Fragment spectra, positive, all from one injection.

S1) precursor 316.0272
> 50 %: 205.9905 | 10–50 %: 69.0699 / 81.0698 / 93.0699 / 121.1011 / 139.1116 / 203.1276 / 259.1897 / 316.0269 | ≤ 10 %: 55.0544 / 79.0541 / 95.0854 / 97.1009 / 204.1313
Fragments with one fitting formula: 97.1009 C7H13+, 95.0854 C7H11+, 93.0699 C7H9+, 81.0698 C6H9+, 79.0541 C6H7+, 69.0699 C5H9+, 55.0544 C4H7+. No formula scored well. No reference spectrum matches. It comes off at 4.4 min.

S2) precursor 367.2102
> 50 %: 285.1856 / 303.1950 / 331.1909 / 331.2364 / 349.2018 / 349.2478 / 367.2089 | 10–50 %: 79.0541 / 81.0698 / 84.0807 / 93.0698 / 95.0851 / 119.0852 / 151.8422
Neutral losses: CH2O2 + H2O to 303.1950. Fragments with one fitting formula: 119.0852 C9H11+, 95.0851 C7H11+, 93.0698 C7H9+, 84.0807 C5H10N+, 81.0698 C6H9+, 79.0541 C6H7+. Often a marker: 84.0807 (lysine or pipecolate immonium); isomers are possible. No formula scored well. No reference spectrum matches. It comes off at 4.7 min.

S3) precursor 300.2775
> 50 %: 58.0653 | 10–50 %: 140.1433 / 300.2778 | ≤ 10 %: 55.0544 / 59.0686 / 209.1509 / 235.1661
Fragments with one fitting formula: 58.0653 C3H8N+. No formula scored well. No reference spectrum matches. It comes off at 4.8 min.

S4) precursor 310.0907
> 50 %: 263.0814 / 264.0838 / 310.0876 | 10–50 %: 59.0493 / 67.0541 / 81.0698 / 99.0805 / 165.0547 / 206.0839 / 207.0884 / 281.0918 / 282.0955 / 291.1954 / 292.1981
Best ion formula, uncertain: C17H13N2O4+. What was isolated is the M+1 isotope of that ion. It comes off at 5.0 min.

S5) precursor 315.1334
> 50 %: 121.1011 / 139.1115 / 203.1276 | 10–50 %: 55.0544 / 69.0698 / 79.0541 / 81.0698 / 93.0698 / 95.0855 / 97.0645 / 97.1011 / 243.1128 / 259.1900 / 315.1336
Ion C17H19N2O4+, likely [M+H]+ of C17H18N2O4; structure open. This scan alone may not settle the call. (p = 0.76). It comes off at 5.3 min.
Structure candidates for C17H18N2O4 [M+H]+, most likely first: 0.09 C=CC1=C(C)C(=O)NC1=Cc1[nH]c(C=O)c(CCC(=O)O)c1C | 0.05 C=CC1=C(C)C(=Cc2[nH]c(C=O)c(CCC(=O)O)c2C)NC1=O | 0.86 not listed
Peaks: 55.0544 C4H7+ | 69.0698 C5H9+ | 79.0541 C6H7+ | 81.0698 C6H9+ | 93.0698 C7H9+ | 95.0855 C7H11+ | 97.0645 C6H9O+ | 97.1011 C7H13+ | 121.1011 C9H13+ | 139.1115 C9H15O+ | 243.1128 C14H15N2O2+ (loss of C3H4O2) | 315.1336 precursor

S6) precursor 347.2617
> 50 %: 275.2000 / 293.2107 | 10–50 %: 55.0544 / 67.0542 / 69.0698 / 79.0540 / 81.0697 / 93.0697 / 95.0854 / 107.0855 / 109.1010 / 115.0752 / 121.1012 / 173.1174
Ion C18H36NO5+, likely [M+NH4]+ of C18H32O5; structure open. Likely class: Fatty Acyls. What was isolated is the M+1 isotope of that ion. (p = 0.86). It comes off at 5.4 min.

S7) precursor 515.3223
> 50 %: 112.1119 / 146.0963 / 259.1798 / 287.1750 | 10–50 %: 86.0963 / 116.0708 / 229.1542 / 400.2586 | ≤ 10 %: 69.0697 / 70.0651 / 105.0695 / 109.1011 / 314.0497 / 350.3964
Ion C28H43N4O5+, likely [M+H]+ of C28H42N4O5; structure open. (p = 0.86). It comes off at 6.0 min.
Peaks: 69.0697 C5H9+ | 70.0651 C4H8N+ | 86.0963 C5H12N+ | 105.0695 C8H9+ | 109.1011 C8H13+ | 112.1119 C7H14N+ | 116.0708 C5H10NO2+ | 146.0963 C10H12N+ | 229.1542 C11H21N2O3+ | 259.1798 C16H23N2O+ | 287.1750 C17H23N2O2+ | 400.2586 C23H34N3O3+

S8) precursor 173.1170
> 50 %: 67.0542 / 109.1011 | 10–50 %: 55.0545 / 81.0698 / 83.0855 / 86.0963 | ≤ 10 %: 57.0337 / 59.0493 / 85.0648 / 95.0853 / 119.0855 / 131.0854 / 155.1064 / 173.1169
Neutral losses: CH2O2 + H2O to 109.1011. Fragments with one fitting formula: 109.1011 C8H13+, 83.0855 C6H11+, 81.0698 C6H9+, 67.0542 C5H7+, 59.0493 C3H7O+, 55.0545 C4H7+. No formula scored well. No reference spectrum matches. It comes off at 6.4 min.

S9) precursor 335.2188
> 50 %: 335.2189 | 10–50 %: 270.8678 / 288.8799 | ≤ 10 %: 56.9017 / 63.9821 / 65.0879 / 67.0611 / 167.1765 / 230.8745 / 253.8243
Ion formula C18H32NaO4+; adduct and structure open. This ion alone may not settle the call. It comes off at 7.0 min.

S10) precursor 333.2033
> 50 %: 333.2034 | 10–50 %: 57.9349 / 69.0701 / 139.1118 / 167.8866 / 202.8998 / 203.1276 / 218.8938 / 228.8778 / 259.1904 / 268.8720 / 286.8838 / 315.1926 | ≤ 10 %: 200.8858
Best ion formula, uncertain: C18H30NaO4+. This scan alone may not settle the call. It comes off at 7.3 min.

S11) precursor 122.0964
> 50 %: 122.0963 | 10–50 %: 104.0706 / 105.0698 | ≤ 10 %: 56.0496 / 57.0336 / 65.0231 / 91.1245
[M+H]+ of C8H11N; best candidate, uncertain: Phenethylamine, NCCc1ccccc1. Likely class: Benzene and substituted derivatives. (p = 0.54). It comes off at 8.1 min.
Structure candidates for C8H11N [M+H]+, most likely first: 0.54 Phenethylamine, NCCc1ccccc1 | 0.04 2,6-Xylidine, Cc1cccc(C)c1N | 0.42 not listed
Peaks: 56.0496 C3H6N+ (loss of C5H6) | 105.0698 C8H9+ (loss of NH3) | 122.0963 precursor

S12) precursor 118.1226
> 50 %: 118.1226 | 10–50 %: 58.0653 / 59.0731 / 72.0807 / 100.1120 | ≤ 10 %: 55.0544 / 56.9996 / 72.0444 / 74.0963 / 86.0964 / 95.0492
[M+H]+ of C6H15NO; best candidate, uncertain: N,N-Diethylethanolamine, CCN(CC)CCO. Likely class: Organonitrogen compounds. (p = 0.60). It comes off at 8.2 min.
Structure candidates for C6H15NO [M+H]+, most likely first: 0.60 N,N-Diethylethanolamine, CCN(CC)CCO | 0.40 not listed
Peaks: 55.0544 C4H7+ (loss of C2H9NO) | 58.0653 C3H8N+ (loss of C3H8O) | 72.0807 C4H10N+ (loss of C2H6O) | 74.0963 C4H12N+ (loss of C2H4O) | 86.0964 C5H12N+ (loss of CH4O) | 100.1120 C6H14N+ (loss of H2O) | 118.1226 precursor

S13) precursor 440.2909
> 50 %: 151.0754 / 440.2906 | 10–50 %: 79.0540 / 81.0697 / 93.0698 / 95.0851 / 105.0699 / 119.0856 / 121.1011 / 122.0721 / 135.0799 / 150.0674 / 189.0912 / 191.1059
Tentative formulas, best first: C26H38N3O3+ (97% of fragment height); C24H43NO4P+ (94% of fragment height). The first would be C26H37N3O3 as [M+H]+. Assuming C26H38N3O3+: main product ions: 191.1059 C12H15O2+, 189.0912 C12H13O2+, 151.0754 C9H11O2+, 135.0799 C9H11O+, 121.1011 C9H13+, 119.0856 C9H11+, 105.0699 C8H9+, 95.0851 C7H11+, 93.0698 C7H9+, 81.0697 C6H9+, 79.0540 C6H7+. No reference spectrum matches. It comes off at 8.3 min.

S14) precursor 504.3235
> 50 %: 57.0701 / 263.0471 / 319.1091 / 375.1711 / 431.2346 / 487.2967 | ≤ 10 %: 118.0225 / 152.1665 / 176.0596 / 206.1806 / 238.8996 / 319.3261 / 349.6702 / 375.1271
[M+NH4]+ of C29H43O4P; best candidate, uncertain: CC(C)(C)c1cc2c(c(C(C)(C)C)c1)OP(=O)(O)Oc1c(cc(C(C)(C)C)cc1C(C)(C)C)C2. (p = 0.60). It comes off at 8.7 min.
Structure candidates for C29H43O4P [M+NH4]+, most likely first: 0.60 CC(C)(C)c1cc2c(c(C(C)(C)C)c1)OP(=O)(O)Oc1c(cc(C(C)(C)C)cc1C(C)(C)C)C2 | 0.40 not listed
Peaks: 57.0701 C4H9+ | 263.0471 C13H12O4P+ | 319.1091 C17H20O4P+ | 375.1711 C21H28O4P+ | 431.2346 C25H36O4P+ (loss of C4H11N) | 487.2967 C29H44O4P+ (loss of NH3)

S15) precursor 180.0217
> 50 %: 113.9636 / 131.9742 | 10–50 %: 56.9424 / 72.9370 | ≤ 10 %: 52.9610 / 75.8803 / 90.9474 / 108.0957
Likely inorganic or metal-containing ion. (p = 0.80). It comes off at 9.1 min.

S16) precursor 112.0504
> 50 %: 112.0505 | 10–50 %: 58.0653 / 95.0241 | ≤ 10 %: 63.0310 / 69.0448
Ion formula C4H6N3O+; adduct and structure open. It comes off at 9.2 min.

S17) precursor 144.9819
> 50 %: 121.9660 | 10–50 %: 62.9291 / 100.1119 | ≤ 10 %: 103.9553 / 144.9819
Likely inorganic or metal-containing ion. (p = 0.80). It comes off at 9.5 min.

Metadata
Source: Mus musculus
Acquired on: Q Exactive
Material: feces
Genotype: heterozygous Baat knockout
Extract: 70% methanol
Study: BAAT knockout mouse metabolome
